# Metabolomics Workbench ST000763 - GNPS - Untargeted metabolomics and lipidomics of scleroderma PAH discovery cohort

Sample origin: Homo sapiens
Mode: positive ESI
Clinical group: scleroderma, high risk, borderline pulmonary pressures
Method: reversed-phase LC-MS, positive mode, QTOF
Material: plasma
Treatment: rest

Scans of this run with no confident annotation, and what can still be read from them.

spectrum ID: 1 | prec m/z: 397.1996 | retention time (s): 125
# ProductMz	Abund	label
107.0868	2
111.0472	3
117.0686	2
119.0863	52	C9H11+
133.0679	5
135.0820	3
156.0958	2
171.1198	2
173.0945	1
175.0134	2
199.1119	3	C14H15O+ (C10H14O4 lost)
231.0776	3
256.9681	3
263.1305	16
296.1964	4
335.2946	2
337.2344	4
397.2020	100	precursor
END
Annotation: Ion formula C24H29O5+; adduct and structure open. A better scan would help confirm this. Confidence 0.94.
Chance of each structure for C24H30O6 [M+H-H2O]+: 0.17 Dimethyldibenzylidene sorbitol, Cc1ccc(C2OC3COC(c4ccc(C)c(C)c4)OC3C(C(O)CO)O2)cc1C; 0.06 Cc1ccc(C)c(C2OC3COC(c4cc(C)ccc4C)OC3C(C(O)CO)O2)c1; 0.77 not listed

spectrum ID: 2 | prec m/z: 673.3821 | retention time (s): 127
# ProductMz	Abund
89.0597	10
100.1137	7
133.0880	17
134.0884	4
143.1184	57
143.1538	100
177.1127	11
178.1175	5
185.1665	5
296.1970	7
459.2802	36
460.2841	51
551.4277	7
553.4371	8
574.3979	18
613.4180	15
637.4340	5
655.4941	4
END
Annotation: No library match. No formula scored well. Low-mass fragments fit 143.1538 C8H19N2+, 143.1184 C7H15N2O+, 89.0597 C4H9O2+.

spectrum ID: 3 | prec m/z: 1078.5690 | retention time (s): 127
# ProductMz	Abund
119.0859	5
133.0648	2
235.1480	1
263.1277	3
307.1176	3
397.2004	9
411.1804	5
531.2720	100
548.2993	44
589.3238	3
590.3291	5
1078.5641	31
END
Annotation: Tentative composition C66H80NO12+. This ion alone may not settle the call. Much of the strong signal is not assigned to this ion.

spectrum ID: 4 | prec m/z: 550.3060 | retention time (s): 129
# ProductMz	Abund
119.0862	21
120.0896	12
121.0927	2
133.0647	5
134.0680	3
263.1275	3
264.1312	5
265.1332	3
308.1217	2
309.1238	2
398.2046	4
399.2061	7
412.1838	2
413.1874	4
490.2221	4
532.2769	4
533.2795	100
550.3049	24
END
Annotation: Tentative composition C33H42NO6+. The selected precursor is its M+2 isotope peak. Confidence 0.76.

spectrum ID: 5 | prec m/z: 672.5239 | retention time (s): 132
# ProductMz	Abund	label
89.0604	2	C4H9O2+
133.0858	5	C6H13O3+
177.1122	3	C8H17O4+
221.1385	1	C10H21O5+
295.1942	5	C20H25NO+•
296.1968	5	C17H28O4+•
309.1883	1
371.2306	1
415.2528	2	C18H39O10+
459.2788	22	C20H43O11+
489.3533	3
551.4313	2
552.4372	11	C33H60O6+•
612.4589	2
612.4949	1
613.3442	4
655.4988	2	C34H71O11+ (NH3 lost)
672.5240	100	precursor
END
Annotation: Tentative composition C34H74NO11+. Confidence 0.86.

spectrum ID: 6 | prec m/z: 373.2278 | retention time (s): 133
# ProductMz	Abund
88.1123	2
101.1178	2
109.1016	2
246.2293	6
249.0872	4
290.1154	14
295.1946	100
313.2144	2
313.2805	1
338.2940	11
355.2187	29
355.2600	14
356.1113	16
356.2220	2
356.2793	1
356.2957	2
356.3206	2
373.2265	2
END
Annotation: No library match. Tentative formulas, best first: C25H29N2O+ 0.74. The first would be C25H28N2O as [M+H]+. Losses from the precursor: H2O to 355.2187.

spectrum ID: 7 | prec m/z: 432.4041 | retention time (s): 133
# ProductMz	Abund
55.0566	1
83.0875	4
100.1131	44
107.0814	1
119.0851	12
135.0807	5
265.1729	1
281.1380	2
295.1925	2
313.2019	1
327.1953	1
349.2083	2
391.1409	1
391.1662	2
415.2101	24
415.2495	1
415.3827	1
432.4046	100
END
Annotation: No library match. No formula scored well. Low-mass fragments fit 135.0807 C9H11O+, 119.0851 C9H11+, 100.1131 C6H14N+.

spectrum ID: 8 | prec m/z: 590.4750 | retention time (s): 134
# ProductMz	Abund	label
59.0636	80
60.0664	7
119.0858	7	C9H11+
279.2272	10
331.2641	5	C22H35O2+
397.2027	5
401.3399	13	C27H45O2+ (C9H19NO3 lost)
459.3451	9	C29H47O4+ (C7H17NO lost)
473.3512	9
519.4255	7
531.2667	15
532.2849	5
537.4283	12	C36H57O3+ (2 H2O + NH3 lost)
555.4393	100	C36H59O4+ (H2O + NH3 lost)
572.4336	5
573.4495	77	C36H61O5+ (NH3 lost)
588.4424	5
590.4822	11	precursor
END
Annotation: Tentative composition C36H64NO5+. Confidence 0.77.

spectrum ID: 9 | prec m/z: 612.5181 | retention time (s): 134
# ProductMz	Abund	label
279.2314	19	C18H31O2+
295.1959	7
296.1982	7
297.2434	4	C18H33O3+
315.2532	6	C18H35O4+
391.3580	11	C26H47O2+
403.3584	3
405.3732	12	C27H49O2+
421.3690	3
435.3481	14
447.3868	3
463.3749	4
541.4641	4	C36H61O3+ (H9NO3 lost)
552.4376	12	C33H60O6+•
559.4713	52	C36H63O4+ (2 H2O + NH3 lost)
577.4827	100	C36H65O5+ (H2O + NH3 lost)
595.4924	71	C36H67O6+ (NH3 lost)
612.5167	31	precursor
END
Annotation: C36H70NO6+; most likely C36H66O6 as [M+NH4]+. No structure assigned. Confidence 0.86.

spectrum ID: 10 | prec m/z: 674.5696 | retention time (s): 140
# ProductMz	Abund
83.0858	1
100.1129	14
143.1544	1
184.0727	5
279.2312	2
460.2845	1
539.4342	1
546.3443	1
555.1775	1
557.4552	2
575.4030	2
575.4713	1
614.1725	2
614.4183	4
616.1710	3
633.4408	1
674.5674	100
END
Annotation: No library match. No formula scored well. Low-mass fragments fit 143.1544 C8H19N2+, 100.1129 C6H14N+.

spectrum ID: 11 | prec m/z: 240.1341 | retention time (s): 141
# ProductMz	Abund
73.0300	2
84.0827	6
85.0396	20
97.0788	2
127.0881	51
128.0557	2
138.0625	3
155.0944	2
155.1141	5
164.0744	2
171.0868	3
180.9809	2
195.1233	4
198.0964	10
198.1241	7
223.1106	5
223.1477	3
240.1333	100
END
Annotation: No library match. No formula scored well. Losses from the precursor: C2H2O to 198.1241. Low-mass fragments fit 171.0868 C6H11N4O2+, 85.0396 C3H5N2O+.

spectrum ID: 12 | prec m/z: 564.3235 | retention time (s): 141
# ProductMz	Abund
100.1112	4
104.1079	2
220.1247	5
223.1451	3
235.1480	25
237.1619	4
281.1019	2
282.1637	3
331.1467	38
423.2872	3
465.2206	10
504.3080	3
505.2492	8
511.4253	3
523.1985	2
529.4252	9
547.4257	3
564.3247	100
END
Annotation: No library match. No formula scored well. Losses from the precursor: C3H9N to 505.2492. Low-mass fragments fit 104.1079 C5H14NO+, 100.1112 C6H14N+.

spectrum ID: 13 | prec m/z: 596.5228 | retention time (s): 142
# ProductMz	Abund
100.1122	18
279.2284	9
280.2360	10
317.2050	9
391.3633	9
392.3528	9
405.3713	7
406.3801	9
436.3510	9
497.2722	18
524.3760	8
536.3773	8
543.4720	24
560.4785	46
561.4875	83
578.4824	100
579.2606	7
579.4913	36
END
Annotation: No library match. No formula scored well. Losses from the precursor: H2O + NH3 to 561.4875. Low-mass fragments fit 100.1122 C6H14N+.

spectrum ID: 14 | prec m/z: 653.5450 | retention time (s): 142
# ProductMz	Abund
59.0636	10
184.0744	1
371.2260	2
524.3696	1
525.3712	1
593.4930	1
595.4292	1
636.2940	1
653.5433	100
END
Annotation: Tentative composition C38H73N2O6+. This ion alone may not settle the call.

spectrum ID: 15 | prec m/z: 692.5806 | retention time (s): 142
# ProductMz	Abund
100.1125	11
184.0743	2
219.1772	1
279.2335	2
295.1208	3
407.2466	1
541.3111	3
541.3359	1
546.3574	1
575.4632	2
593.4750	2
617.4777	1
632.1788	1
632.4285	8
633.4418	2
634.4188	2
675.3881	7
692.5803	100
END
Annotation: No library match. No formula scored well. Low-mass fragments fit 100.1125 C6H14N+.

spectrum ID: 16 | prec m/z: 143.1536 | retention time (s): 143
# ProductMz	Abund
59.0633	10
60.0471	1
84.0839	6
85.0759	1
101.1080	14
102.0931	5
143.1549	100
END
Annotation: C8H19N2+; most likely C8H18N2 as [M+H]+. No structure assigned.

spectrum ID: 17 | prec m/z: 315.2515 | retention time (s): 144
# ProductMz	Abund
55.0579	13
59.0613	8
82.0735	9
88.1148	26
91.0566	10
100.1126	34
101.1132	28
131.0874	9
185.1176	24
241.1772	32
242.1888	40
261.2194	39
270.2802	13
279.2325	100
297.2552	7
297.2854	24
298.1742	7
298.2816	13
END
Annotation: C18H35O4+; most likely C18H34O4 as [M+H]+. No structure assigned.

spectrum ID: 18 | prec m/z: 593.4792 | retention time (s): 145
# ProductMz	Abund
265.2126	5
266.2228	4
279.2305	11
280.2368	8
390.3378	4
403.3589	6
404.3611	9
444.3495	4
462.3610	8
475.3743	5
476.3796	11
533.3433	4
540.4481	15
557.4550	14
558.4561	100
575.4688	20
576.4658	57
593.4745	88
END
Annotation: Tentative composition C36H65O6+. A better scan would help confirm this. Much of the strong signal is not assigned to this ion.

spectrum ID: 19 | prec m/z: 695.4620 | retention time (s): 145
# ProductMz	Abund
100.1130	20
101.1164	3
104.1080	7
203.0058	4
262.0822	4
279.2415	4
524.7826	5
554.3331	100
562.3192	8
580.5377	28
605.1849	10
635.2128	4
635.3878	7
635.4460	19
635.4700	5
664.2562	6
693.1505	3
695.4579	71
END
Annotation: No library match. No formula scored well. Low-mass fragments fit 104.1080 C5H14NO+, 100.1130 C6H14N+.

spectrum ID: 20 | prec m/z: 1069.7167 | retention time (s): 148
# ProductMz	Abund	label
433.2860	1
461.2681	1
487.2615	1
487.2883	2
504.3037	12
524.3744	1
546.3483	11
547.3667	1
618.4831	1
627.4723	1
928.4648	2
1009.5653	1
1009.6572	3	C49H100N2NaO13P2+ (C3H8O lost)
1069.7057	100	precursor
END
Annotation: Tentatively the lipid LPC 18:0 (C26H54NO7P, [2M+Na]+). This ion alone may not settle the call. Confidence 0.68.

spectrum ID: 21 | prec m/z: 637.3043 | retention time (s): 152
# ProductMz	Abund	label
239.0463	1
337.0237	7	C11H15O8P2+
393.0857	7	C15H23O8P2+
469.1170	5	C21H27O8P2+ (C12H24 lost)
525.1786	23	C25H35O8P2+ (C8H16 lost)
581.2407	68	C29H43O8P2+ (C4H8 lost)
635.2725	1
637.3023	100	precursor
END
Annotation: Tentative composition C33H51O8P2+. This ion alone may not settle the call. Confidence 0.76.

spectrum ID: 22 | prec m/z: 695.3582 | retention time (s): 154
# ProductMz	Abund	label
59.0640	18
100.1135	1
525.1796	1
580.5386	1
581.2411	3	C29H43O8P2+ (C6H14N2 lost)
635.3974	1
637.3029	12	C33H51O8P2+ (C2H6N2 lost)
654.3286	3	C33H54NO8P2+ (C2H3N lost)
693.1335	1
695.3543	100	precursor
END
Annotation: Tentative composition C35H57N2O8P2+. This ion alone may not settle the call. Confidence 0.73.

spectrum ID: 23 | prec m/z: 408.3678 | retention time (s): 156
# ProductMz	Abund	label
89.0611	15
107.0704	2
133.0859	19
149.0220	1
151.0957	4	C6H15O4+
177.1117	6
195.1220	100	C8H19O5+
348.2288	2
391.3412	73	C22H47O5+ (NH3 lost)
408.3678	53	precursor
END
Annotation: Tentatively 2-[2-[2-(2-tetradecoxyethoxy)ethoxy]ethoxy]ethanol, CCCCCCCCCCCCCCOCCOCCOCCOCCO or a related isomer (C22H46O5, [M+NH4]+). Confidence 0.51.
Chance of each structure for C22H46O5 [M+NH4]+: 0.51 2-[2-[2-(2-tetradecoxyethoxy)ethoxy]ethoxy]ethanol, CCCCCCCCCCCCCCOCCOCCOCCOCCO; 0.49 not listed

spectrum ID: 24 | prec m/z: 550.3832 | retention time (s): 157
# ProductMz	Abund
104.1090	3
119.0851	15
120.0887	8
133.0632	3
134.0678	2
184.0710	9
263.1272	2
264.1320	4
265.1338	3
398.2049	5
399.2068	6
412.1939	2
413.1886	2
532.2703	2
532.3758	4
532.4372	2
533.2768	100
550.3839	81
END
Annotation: Ion formula C28H57NO7P+; adduct and structure open. Much of the strong signal is not assigned to this ion.

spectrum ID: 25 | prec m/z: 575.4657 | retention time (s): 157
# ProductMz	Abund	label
265.2163	2
279.2295	4
291.2322	5	C19H31O2+
305.2431	3
317.2424	2
389.3385	10
403.3555	25	C27H47O2+ (C9H16O3 lost)
409.3107	3
425.3380	3
441.3516	2
445.3302	2
449.3528	2
461.3610	9	C29H49O4+ (C7H14O lost)
475.3766	14	C30H51O4+ (C6H12O lost)
521.4390	5
539.4418	12
557.4555	71	C36H61O4+ (H2O lost)
575.4638	100	precursor
END
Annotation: Tentative composition C36H63O5+. A better scan would help confirm this. Confidence 0.86.
